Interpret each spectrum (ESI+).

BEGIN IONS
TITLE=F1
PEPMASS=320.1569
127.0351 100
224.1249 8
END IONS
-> Likely formula C17H19F2N3O ([M+H]+, ion C17H20F2N3O+). (p = 0.81). CE 60.
Fragment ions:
224.1249 C13H16F2N+ (loss of C4H4N2O)
127.0351 C7H5F2+

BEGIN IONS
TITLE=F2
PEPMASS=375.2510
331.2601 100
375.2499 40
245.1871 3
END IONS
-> Ion formula probably C21H36NaO4+. (p = 0.68).
Fragment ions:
375.2499 precursor
331.2601 C20H36NaO2+ (loss of CO2)
